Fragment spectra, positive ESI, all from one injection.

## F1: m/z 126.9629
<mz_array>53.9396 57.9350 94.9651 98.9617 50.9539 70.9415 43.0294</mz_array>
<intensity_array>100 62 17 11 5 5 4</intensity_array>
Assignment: Likely inorganic or metal-containing ion. tR 0.1 min.

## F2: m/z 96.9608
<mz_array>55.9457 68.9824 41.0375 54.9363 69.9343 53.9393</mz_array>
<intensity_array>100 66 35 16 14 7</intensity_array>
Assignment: Likely inorganic or metal-containing ion. tR 0.1 min.

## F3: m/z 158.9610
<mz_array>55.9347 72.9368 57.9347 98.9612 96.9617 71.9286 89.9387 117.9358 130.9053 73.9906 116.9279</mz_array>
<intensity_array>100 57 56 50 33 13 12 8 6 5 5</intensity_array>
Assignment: Likely inorganic or metal-containing ion. tR 0.1 min.

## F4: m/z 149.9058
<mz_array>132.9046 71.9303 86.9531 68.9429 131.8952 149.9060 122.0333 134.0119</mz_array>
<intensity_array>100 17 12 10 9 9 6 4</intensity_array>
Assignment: Likely inorganic or metal-containing ion. tR 0.1 min.

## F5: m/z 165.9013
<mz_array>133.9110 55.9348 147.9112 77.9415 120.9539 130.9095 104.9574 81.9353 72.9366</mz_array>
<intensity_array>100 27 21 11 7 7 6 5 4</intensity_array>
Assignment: Likely inorganic or metal-containing ion. tR 0.2 min.

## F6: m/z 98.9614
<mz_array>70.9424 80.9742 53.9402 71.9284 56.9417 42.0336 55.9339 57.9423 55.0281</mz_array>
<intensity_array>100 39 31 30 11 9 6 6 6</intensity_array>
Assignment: Likely inorganic or metal-containing ion. tR 0.2 min.

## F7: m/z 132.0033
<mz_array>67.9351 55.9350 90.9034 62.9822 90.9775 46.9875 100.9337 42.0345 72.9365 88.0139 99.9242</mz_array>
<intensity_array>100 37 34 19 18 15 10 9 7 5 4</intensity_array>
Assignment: Likely inorganic or metal-containing ion. tR 0.3 min.

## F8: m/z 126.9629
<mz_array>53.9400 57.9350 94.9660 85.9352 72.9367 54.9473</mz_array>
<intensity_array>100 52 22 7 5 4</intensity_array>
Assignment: Likely inorganic or metal-containing ion. tR 0.4 min.

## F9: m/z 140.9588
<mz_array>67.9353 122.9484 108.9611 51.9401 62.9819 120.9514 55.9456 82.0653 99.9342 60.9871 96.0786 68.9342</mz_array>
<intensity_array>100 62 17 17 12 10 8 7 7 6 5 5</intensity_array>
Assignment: Likely inorganic or metal-containing ion. tR 0.4 min.

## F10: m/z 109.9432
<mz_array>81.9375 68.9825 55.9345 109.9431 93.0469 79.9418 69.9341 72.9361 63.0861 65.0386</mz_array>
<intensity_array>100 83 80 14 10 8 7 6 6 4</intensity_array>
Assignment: Likely inorganic or metal-containing ion. tR 0.4 min.

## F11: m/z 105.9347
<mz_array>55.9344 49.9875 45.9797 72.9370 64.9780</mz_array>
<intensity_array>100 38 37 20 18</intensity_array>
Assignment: Likely inorganic or metal-containing ion. tR 0.4 min.

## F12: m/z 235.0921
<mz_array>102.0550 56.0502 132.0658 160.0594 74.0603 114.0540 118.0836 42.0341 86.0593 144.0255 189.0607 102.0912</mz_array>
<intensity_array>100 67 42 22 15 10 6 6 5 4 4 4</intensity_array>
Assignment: [M+H]+ of C8H14N2O6; a weak lead is Ethylenediaminetriacetic acid, O=C(O)CNCCN(CC(=O)O)CC(=O)O or something close to it. Class: Carboxylic acids and derivatives. tR 1.0 min.
Structure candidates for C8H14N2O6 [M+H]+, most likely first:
  0.40 Ethylenediaminetriacetic acid, O=C(O)CNCCN(CC(=O)O)CC(=O)O
  0.60 none of these
Peak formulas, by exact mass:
  42.0341: C2H4N+ (C6H11NO6 lost)
  56.0502: C3H6N+ (C5H9NO6 lost)
  74.0603: C3H8NO+ (C5H7NO5 lost)
  86.0593: C4H8NO+ (C4H7NO5 lost)
  102.0550: C4H8NO2+ (C4H7NO4 lost)
  102.0912: C5H12NO+ (C3H3NO5 lost)
  114.0540: C5H8NO2+ (C3H7NO4 lost)
  132.0658: C5H10NO3+ (C3H5NO3 lost)
  160.0594: C6H10NO4+ (C2H5NO2 lost)

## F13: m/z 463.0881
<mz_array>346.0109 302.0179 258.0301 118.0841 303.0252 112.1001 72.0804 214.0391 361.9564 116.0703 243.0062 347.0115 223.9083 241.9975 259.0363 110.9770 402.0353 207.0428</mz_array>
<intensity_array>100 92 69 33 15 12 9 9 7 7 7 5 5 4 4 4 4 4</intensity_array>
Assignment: By mass alone: 116.0703 C5H10NO2+, 72.0804 C4H10N+. No confident formula. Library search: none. tR 1.1 min.

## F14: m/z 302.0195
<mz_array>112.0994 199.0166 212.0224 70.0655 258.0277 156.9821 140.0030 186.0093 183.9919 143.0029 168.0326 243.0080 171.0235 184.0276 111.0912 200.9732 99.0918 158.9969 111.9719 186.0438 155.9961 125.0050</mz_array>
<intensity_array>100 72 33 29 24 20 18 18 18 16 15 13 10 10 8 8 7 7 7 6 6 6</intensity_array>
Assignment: By mass alone: 99.0918 C5H11N2+, 70.0655 C4H8N+. No confident formula. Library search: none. tR 1.1 min.

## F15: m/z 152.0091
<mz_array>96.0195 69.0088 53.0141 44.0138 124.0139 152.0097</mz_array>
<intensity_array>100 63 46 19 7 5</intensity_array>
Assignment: C5H2N3O3+; most likely C5HN3O3 as [M+H]+. No structure assigned. tR 1.4 min.
Peak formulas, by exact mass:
  53.0141: C2HN2+ (C3HNO3 lost)
  69.0088: C2HN2O+ (C3HNO2 lost)
  96.0195: C3H2N3O+ (C2O2 lost)
  124.0139: C4H2N3O2+ (CO lost)
  152.0097: precursor

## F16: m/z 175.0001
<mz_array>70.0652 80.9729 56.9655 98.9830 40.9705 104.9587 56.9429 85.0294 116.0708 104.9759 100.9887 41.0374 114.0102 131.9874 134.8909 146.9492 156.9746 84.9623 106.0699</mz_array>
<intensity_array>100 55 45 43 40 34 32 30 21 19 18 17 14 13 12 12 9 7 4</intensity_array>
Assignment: Likely inorganic or metal-containing ion. tR 1.5 min.

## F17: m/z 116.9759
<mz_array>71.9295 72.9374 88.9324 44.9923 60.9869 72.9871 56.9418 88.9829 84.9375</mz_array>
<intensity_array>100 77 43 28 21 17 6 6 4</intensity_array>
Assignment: Likely inorganic or metal-containing ion. tR 1.6 min.

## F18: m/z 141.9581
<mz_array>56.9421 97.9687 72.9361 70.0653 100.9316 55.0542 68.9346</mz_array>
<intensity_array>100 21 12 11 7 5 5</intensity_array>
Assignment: Likely inorganic or metal-containing ion. tR 1.6 min.

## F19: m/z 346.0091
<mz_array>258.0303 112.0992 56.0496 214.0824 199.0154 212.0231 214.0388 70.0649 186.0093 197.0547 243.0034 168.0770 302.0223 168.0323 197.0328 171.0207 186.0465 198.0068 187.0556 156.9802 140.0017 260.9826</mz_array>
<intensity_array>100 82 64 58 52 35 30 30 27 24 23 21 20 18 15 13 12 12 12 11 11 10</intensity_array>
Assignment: By mass alone: 70.0649 C4H8N+, 56.0496 C3H6N+. No confident formula. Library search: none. tR 1.6 min.

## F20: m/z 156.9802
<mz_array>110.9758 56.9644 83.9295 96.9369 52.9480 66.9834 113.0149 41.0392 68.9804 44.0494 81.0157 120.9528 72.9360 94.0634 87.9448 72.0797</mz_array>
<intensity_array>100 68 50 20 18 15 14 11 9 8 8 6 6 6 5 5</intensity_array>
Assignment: Likely inorganic or metal-containing ion. tR 1.7 min.

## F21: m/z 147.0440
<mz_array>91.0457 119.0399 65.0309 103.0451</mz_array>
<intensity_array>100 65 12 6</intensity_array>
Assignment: The ion is C9H7O2+. A better scan would help confirm this. Some main peaks are unassigned, so the spectrum may be mixed. tR 1.8 min.

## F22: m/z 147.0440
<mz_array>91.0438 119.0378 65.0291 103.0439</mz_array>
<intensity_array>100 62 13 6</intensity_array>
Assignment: The ion is C9H7O2+. A better scan would help confirm this. Some main peaks are unassigned, so the spectrum may be mixed. tR 1.8 min.

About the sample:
Organism or sample type: Homo sapiens
Instrument: 6545 Q-TOF LC/MS
Method: reversed-phase LC
Dose: 5 uL injection
Study: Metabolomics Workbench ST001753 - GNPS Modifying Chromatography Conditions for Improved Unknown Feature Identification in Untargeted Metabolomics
